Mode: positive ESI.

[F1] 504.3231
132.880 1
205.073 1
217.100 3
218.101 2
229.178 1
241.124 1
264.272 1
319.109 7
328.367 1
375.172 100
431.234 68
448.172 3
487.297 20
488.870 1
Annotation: Tentative composition C29H47NO4P+. Estimated probability 0.59. Observed at 334 s.
Peak assignments: 319.109 C17H20O4P+; 375.172 C21H28O4P+; 431.234 C25H36O4P+ loss of C4H11N; 487.297 C29H44O4P+ loss of NH3
Structure candidates for C29H43O4P [M+NH4]+, most likely first: 47% CC(C)(C)c1cc2c(c(C(C)(C)C)c1)OP(=O)(O)Oc1c(cc(C(C)(C)C)cc1C(C)(C)C)C2; 53% other

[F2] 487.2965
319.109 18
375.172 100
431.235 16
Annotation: Tentatively CC(C)(C)c1cc2c(c(C(C)(C)C)c1)OP(=O)(O)Oc1c(cc(C(C)(C)C)cc1C(C)(C)C)C2 (C29H43O4P, [M+H]+). Likely class: Organic phosphoric acids and derivatives. Estimated probability 0.53. Observed at 335 s.
Peak assignments: 319.109 C17H20O4P+; 375.172 C21H28O4P+; 431.235 C25H36O4P+ loss of C4H8
Structure candidates for C29H43O4P [M+H]+, most likely first: 53% CC(C)(C)c1cc2c(c(C(C)(C)C)c1)OP(=O)(O)Oc1c(cc(C(C)(C)C)cc1C(C)(C)C)C2; 4% CC(C)(C)c1ccc2c(C(C)(C)C)c1Cc1c(C(C)(C)C)ccc(c1C(C)(C)C)OP(=O)(O)O2; 4% COP1(=O)Oc2c(cc(C(C)(C)C)cc2C(C)(C)C)-c2cc(C(C)(C)C)cc(C(C)(C)C)c2O1; 4% CC(C)(C)c1cc2c(c(C(C)(C)C)c1)Cc1c(cc(C(C)(C)C)cc1C(C)(C)C)OP(=O)(O)O2; 35% other

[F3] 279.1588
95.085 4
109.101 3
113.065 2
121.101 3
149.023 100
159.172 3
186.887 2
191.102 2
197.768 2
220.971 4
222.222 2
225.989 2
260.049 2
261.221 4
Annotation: Ion C16H23O4+, likely [M+H]+ of C16H22O4; structure open. Likely class: Benzene and substituted derivatives. This scan alone may not settle the call. Estimated probability 0.79. Observed at 340 s.
Peak assignments: 95.085 C7H11+; 149.023 C8H5O3+
Structure candidates for C16H22O4 [M+H]+, most likely first: 23% Diisobutyl phthalate, CC(C)COC(=O)c1ccccc1C(=O)OCC(C)C; 6% Octyl hydrogen phthalate, CCCCCCCCOC(=O)c1ccccc1C(=O)O; 5% Dibutyl phthalate, CCCCOC(=O)c1ccccc1C(=O)OCCCC; 66% other

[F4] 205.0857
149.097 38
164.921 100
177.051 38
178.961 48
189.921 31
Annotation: Likely inorganic or metal-containing ion. This scan alone may not settle the call. Estimated probability 0.78. Observed at 344 s.

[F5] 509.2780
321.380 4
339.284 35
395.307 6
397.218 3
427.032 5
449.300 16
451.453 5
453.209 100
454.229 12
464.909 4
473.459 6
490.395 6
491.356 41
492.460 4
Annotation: The ion is C29H43NaO4P+. Another ion of the same compound would help confirm this. Observed at 358 s.

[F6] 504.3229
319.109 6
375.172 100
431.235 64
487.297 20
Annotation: Tentative composition C29H47NO4P+. Estimated probability 0.59. Observed at 361 s.
Peak assignments: 319.109 C17H20O4P+; 375.172 C21H28O4P+; 431.235 C25H36O4P+ loss of C4H11N; 487.297 C29H44O4P+ loss of NH3
Structure candidates for C29H43O4P [M+NH4]+, most likely first: 47% CC(C)(C)c1cc2c(c(C(C)(C)C)c1)OP(=O)(O)Oc1c(cc(C(C)(C)C)cc1C(C)(C)C)C2; 53% other

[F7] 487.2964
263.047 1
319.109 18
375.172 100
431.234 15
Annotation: Tentatively CC(C)(C)c1cc2c(c(C(C)(C)C)c1)OP(=O)(O)Oc1c(cc(C(C)(C)C)cc1C(C)(C)C)C2 (C29H43O4P, [M+H]+). Likely class: Organic phosphoric acids and derivatives. Estimated probability 0.54. Observed at 362 s.
Peak assignments: 319.109 C17H20O4P+; 375.172 C21H28O4P+; 431.234 C25H36O4P+ loss of C4H8
Structure candidates for C29H43O4P [M+H]+, most likely first: 54% CC(C)(C)c1cc2c(c(C(C)(C)C)c1)OP(=O)(O)Oc1c(cc(C(C)(C)C)cc1C(C)(C)C)C2; 4% CC(C)(C)c1ccc2c(C(C)(C)C)c1Cc1c(C(C)(C)C)ccc(c1C(C)(C)C)OP(=O)(O)O2; 4% COP1(=O)Oc2c(cc(C(C)(C)C)cc2C(C)(C)C)-c2cc(C(C)(C)C)cc(C(C)(C)C)c2O1; 4% CC(C)(C)c1cc2c(c(C(C)(C)C)c1)Cc1c(cc(C(C)(C)C)cc1C(C)(C)C)OP(=O)(O)O2; 34% other

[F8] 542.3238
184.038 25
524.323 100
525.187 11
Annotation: Tentative composition C28H49NO7P+. This scan alone may not settle the call. Much of the strong signal is not assigned to this ion. Observed at 364 s.

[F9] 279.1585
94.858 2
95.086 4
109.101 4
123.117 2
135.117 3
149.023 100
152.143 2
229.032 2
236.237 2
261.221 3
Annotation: Tentatively Dibutyl phthalate, CCCCOC(=O)c1ccccc1C(=O)OCCCC or a related isomer (C16H22O4, [M+H]+). Likely class: Benzene and substituted derivatives. Estimated probability 0.52. Observed at 372 s.
Peak assignments: 109.101 C8H13+; 149.023 C8H5O3+
Structure candidates for C16H22O4 [M+H]+, most likely first: 52% Dibutyl phthalate, CCCCOC(=O)c1ccccc1C(=O)OCCCC; 7% Diisobutyl phthalate, CC(C)COC(=O)c1ccccc1C(=O)OCC(C)C; 5% MEHP, CCCCC(CC)COC(=O)c1ccccc1C(=O)O; 36% other

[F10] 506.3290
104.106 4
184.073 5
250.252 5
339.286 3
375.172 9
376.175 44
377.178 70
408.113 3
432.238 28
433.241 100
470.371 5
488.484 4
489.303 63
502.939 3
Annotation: Neutral losses: NH3 to 489.303. Formula candidates: C29H48NO4S+ (49% of fragment height); C23H49NNaO9+ (51% of fragment height). Assuming C29H48NO4S+: peaks explained: 489.303 C29H45O4S+, 433.241 C25H37O4S+, 377.178 C21H29O4S+, 250.252 C17H32N+, 104.106 C5H14NO+. Observed at 373 s.

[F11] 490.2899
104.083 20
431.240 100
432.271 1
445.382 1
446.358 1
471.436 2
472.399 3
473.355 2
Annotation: Lipid LPC 14:0 (C22H46NO7P, [M+Na]+); chains and positions are not fixed. This scan alone may not settle the call. Estimated probability 0.92. Observed at 382 s.

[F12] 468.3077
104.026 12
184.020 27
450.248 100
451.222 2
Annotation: Tentative composition C22H47NO7P+. This scan alone may not settle the call. Much of the strong signal is not assigned to this ion. Observed at 383 s.

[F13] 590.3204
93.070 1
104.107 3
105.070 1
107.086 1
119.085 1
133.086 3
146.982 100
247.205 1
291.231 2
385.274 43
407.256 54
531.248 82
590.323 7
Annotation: Probably LPC 22:6, C30H50NO7P, as [M+Na]+. Estimated probability 0.76. Observed at 388 s.
Peak assignments: 146.982 C2H5NaO4P+; 385.274 C25H37O3+; 531.248 C27H41NaO7P+ loss of C3H9N; 590.323 C30H50NNaO7P+ (precursor)

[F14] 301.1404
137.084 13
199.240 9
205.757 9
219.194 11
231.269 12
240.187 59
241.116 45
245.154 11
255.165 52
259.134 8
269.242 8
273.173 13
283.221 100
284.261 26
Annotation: The ion is C16H22NaO4+. Another ion of the same compound would help confirm this. Much of the strong signal is not assigned to this ion. Observed at 390 s.

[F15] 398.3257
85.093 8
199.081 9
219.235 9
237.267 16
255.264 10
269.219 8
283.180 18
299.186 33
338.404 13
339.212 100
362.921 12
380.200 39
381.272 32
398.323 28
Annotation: Tentative composition C23H44NO4+. This scan alone may not settle the call. Much of the strong signal is not assigned to this ion. Observed at 391 s.

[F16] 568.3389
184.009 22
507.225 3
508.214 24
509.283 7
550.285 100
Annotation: The ion is C30H51NO7P+. This scan alone may not settle the call. Much of the strong signal is not assigned to this ion. Observed at 395 s.

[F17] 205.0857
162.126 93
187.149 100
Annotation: Tentative composition C12H13O3+. This scan alone may not settle the call. Observed at 397 s.

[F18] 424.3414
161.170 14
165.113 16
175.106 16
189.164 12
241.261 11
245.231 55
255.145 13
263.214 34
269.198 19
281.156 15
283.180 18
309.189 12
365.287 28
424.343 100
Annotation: Tentative composition C25H46NO4+. This scan alone may not settle the call. Much of the strong signal is not assigned to this ion. Observed at 399 s.

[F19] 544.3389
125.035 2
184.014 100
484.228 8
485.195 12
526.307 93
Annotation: Tentative composition C28H51NO7P+. This scan alone may not settle the call. Estimated probability 0.85. Observed at 402 s.
Peak assignments: 526.307 C28H47O7P+•

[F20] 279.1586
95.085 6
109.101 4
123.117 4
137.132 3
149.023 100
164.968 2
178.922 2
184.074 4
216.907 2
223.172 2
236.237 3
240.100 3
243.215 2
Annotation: Tentatively Dibutyl phthalate, CCCCOC(=O)c1ccccc1C(=O)OCCCC or a related isomer (C16H22O4, [M+H]+). Likely class: Benzene and substituted derivatives. Estimated probability 0.51. Observed at 402 s.
Peak assignments: 95.085 C7H11+; 109.101 C8H13+; 149.023 C8H5O3+
Structure candidates for C16H22O4 [M+H]+, most likely first: 51% Dibutyl phthalate, CCCCOC(=O)c1ccccc1C(=O)OCCCC; 7% Diisobutyl phthalate, CC(C)COC(=O)c1ccccc1C(=O)OCC(C)C; 5% MEHP, CCCCC(CC)COC(=O)c1ccccc1C(=O)O; 37% other

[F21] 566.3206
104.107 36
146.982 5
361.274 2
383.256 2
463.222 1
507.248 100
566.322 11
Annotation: Probably LPC 20:4, C28H50NO7P, as [M+Na]+. Estimated probability 0.89. Observed at 405 s.
Peak assignments: 104.107 C5H14NO+; 146.982 C2H5NaO4P+; 507.248 C25H41NaO7P+ loss of C3H9N; 566.322 C28H50NNaO7P+ (precursor)

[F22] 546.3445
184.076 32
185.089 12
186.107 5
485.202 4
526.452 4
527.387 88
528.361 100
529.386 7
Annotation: Tentative composition C28H51NO7P+. The selected precursor is its M+2 isotope peak. Observed at 408 s.

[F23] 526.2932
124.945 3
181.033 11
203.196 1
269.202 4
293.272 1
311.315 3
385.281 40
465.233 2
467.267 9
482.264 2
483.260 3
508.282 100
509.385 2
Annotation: Tentatively Almonertinib, C=CC(=O)Nc1cc(Nc2nccc(-c3cn(C4CC4)c4ccccc34)n2)c(OC)cc1N(C)CCN(C)C or a related isomer (C30H35N7O2, [M+H]+). This scan alone may not settle the call. Estimated probability 0.63. Observed at 408 s.
Peak assignments: 508.282 C30H34N7O+ loss of H2O
Structure candidates for C30H35N7O2 [M+H]+, most likely first: 18% Almonertinib, C=CC(=O)Nc1cc(Nc2nccc(-c3cn(C4CC4)c4ccccc34)n2)c(OC)cc1N(C)CCN(C)C; 82% other

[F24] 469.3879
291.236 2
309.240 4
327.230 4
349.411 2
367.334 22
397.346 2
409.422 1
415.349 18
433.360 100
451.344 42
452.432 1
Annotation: Tentative composition C28H53O5+. This scan alone may not settle the call. Observed at 411 s.

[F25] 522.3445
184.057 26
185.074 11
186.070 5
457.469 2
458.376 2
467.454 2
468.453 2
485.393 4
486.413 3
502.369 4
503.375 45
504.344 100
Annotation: Tentative composition C26H51NO7P+. The selected precursor is its M+2 isotope peak. Observed at 413 s.

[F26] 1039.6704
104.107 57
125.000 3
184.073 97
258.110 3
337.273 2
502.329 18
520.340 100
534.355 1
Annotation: Tentative composition C52H101N2O14P2+. Likely class: Glycerophospholipids. Estimated probability 0.84. Observed at 415 s.
Peak assignments: 104.107 C5H14NO+; 184.073 C5H15NO4P+

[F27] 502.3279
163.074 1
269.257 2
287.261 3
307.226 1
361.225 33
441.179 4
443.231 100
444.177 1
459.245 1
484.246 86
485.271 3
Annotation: Tentative composition C26H49NO6P+. This scan alone may not settle the call. Much of the strong signal is not assigned to this ion. Observed at 416 s.

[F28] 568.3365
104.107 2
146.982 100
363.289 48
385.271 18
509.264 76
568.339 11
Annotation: Probably LPC 20:3, C28H52NO7P, as [M+Na]+. Estimated probability 0.82. Observed at 427 s.
Peak assignments: 146.982 C2H5NaO4P+; 363.289 C23H39O3+; 509.264 C25H43NaO7P+ loss of C3H9N; 568.339 C28H52NNaO7P+ (precursor)

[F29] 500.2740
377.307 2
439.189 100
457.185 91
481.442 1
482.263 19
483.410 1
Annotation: The ion is C23H44NNaO7P+. This scan alone may not settle the call. Much of the strong signal is not assigned to this ion. Observed at 428 s.

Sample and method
Organism or sample type: Homo sapiens
MS platform: LTQ Velos ETD
Clinical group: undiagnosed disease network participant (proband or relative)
Method: LC-MS/MS lipidomics positive mode
Material: blood plasma
Title: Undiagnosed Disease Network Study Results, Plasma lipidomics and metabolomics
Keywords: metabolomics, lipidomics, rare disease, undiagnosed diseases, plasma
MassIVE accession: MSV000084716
